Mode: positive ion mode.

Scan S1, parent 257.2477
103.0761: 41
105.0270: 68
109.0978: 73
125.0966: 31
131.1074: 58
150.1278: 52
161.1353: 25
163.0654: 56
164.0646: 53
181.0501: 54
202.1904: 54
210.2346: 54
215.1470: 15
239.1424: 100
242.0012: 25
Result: Tentative composition C16H33O2+. This scan alone may not settle the call. RT 4.0 min.

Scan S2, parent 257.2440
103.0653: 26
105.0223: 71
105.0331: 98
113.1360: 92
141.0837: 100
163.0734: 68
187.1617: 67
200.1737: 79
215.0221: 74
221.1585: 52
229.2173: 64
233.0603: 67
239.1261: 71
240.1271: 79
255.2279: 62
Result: Tentative composition C16H33O2+. This scan alone may not settle the call. Some main peaks are unassigned, so the spectrum may be mixed. RT 4.0 min.

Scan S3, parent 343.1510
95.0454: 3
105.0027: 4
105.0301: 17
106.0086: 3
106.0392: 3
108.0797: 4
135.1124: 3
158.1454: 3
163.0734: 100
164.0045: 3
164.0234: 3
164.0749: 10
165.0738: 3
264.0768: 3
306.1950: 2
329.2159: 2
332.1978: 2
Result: The ion is C20H23O5+. This scan alone may not settle the call. Some main peaks are unassigned, so the spectrum may be mixed. RT 4.2 min.

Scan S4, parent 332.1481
105.0288: 7
141.0594: 5
149.0172: 2
149.0586: 100 = C9H9O2+
149.0927: 4
150.0578: 12
151.0937: 10
163.0831: 4
191.0068: 3
215.0343: 5 = C12H7O4+
230.0683: 4
265.0834: 4
286.0732: 3
294.2091: 3
295.1967: 4
311.1958: 2
315.1139: 5
332.1481: 2 = C18H22NO5+ (precursor)
Result: C18H22NO5+; most likely C18H18O5 as [M+NH4]+. No structure assigned. This scan alone may not settle the call. Confidence 0.86. RT 4.2 min.
Structure candidates for C18H18O5 [M+NH4]+, most likely first: Diethylene glycol dibenzoate, O=C(OCCOCCOC(=O)c1ccccc1)c1ccccc1, p=0.43 | not listed, p=0.57

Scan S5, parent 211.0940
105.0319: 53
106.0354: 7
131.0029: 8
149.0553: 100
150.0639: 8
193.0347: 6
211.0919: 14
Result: The ion is C11H15O4+. This scan alone may not settle the call. Some main peaks are unassigned, so the spectrum may be mixed. RT 4.2 min.

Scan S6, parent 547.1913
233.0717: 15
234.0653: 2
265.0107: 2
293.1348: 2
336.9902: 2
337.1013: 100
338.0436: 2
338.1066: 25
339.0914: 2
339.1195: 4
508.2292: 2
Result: Candidate ion formulas, none certain: C26H31N2O11+ 0.09. RT 4.2 min.

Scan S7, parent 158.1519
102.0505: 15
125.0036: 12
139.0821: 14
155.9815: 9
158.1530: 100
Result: Tentative composition C9H20NO+. This scan alone may not settle the call. RT 4.3 min.

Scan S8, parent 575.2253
201.0796: 3
217.0780: 2
233.0847: 2
234.0801: 7
240.9576: 3
243.0857: 3
243.1015: 4
251.0425: 3
261.1089: 23 = C13H18NaO4+
337.0239: 8
337.1036: 63
338.0281: 3
338.0776: 11
338.1181: 10
338.2135: 2
339.2124: 4
340.3907: 3
357.2214: 3
358.8529: 4
365.0034: 4
365.1310: 100
365.2072: 4
366.0551: 3
366.1404: 21
367.1468: 8
370.1174: 6
455.0358: 3
539.3203: 2
541.1367: 6
572.2119: 2
Result: C31H36NaO9+; most likely C31H36O9 as [M+Na]+. No structure assigned. This scan alone may not settle the call. Confidence 0.74. RT 4.4 min.

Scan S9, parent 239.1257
123.0287: 15
151.1125: 19 = C10H15O+
163.0749: 100 = C10H11O2+
221.2129: 37
223.1124: 6
Result: C13H19O4+; most likely C13H18O4 as [M+H]+. No structure assigned. Class: Benzene and substituted derivatives. This scan alone may not settle the call. Confidence 0.90. RT 4.4 min.

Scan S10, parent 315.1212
100.0770: 3
105.0341: 13 = C7H5O+ benzoyl
149.0040: 2
149.0584: 100 = C9H9O2+
150.0595: 17
151.0626: 3
313.2394: 2
Result: Likely Diethylene glycol dibenzoate, O=C(OCCOCCOC(=O)c1ccccc1)c1ccccc1 (C18H18O5, [M+H]+). This scan alone may not settle the call. Confidence 0.86. RT 4.6 min.
Structure candidates for C18H18O5 [M+H]+, most likely first: Diethylene glycol dibenzoate, O=C(OCCOCCOC(=O)c1ccccc1)c1ccccc1, p=0.86 | not listed, p=0.14

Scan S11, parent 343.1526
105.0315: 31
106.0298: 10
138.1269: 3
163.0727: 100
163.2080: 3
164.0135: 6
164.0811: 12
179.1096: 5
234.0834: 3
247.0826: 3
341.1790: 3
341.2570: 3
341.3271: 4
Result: The ion is C20H23O5+. This scan alone may not settle the call. Some main peaks are unassigned, so the spectrum may be mixed. RT 4.7 min.

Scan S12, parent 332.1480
105.0348: 9 = C7H5O+
109.0848: 7
127.0766: 5 = C7H11O2+
149.0594: 100 = C9H9O2+
149.1380: 8
150.0598: 12
150.1985: 2
151.0739: 7 = C9H11O2+
160.9884: 7
239.0827: 6
279.2382: 4
311.1654: 6
330.2512: 4
Result: C18H22NO5+; most likely C18H18O5 as [M+NH4]+. No structure assigned. This scan alone may not settle the call. Confidence 0.71. RT 4.7 min.
Structure candidates for C18H18O5 [M+NH4]+, most likely first: Diethylene glycol dibenzoate, O=C(OCCOCCOC(=O)c1ccccc1)c1ccccc1, p=0.32 | not listed, p=0.68

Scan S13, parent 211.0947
81.0669: 6
105.0340: 21 = C7H5O+ benzoyl
143.0674: 4
149.0582: 100 = C9H9O2+
150.0589: 7
161.9747: 9
169.0858: 9 = C9H13O3+
192.0904: 4
193.0449: 5
Result: Likely 2-(2-Hydroxyethoxy)ethyl benzoate, O=C(OCCOCCO)c1ccccc1 (C11H14O4, [M+H]+). Class: Benzene and substituted derivatives. Confidence 0.73. RT 4.8 min.
Structure candidates for C11H14O4 [M+H]+, most likely first: 2-(2-Hydroxyethoxy)ethyl benzoate, O=C(OCCOCCO)c1ccccc1, p=0.73 | not listed, p=0.27

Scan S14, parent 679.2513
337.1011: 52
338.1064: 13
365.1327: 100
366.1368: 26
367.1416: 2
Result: Candidate ion formulas, none certain: C40H39O10+ 0.23. RT 4.8 min.

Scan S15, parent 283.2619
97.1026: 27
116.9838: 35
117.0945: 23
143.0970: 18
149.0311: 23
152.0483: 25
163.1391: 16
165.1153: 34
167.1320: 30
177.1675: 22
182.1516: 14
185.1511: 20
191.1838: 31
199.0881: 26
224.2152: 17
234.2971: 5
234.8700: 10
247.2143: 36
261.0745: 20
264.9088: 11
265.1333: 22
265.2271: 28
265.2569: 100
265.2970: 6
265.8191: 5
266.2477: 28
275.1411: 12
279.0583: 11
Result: Tentative composition C18H35O2+. Some main peaks are unassigned, so the spectrum may be mixed. RT 4.9 min.

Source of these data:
MS platform: maXis
Run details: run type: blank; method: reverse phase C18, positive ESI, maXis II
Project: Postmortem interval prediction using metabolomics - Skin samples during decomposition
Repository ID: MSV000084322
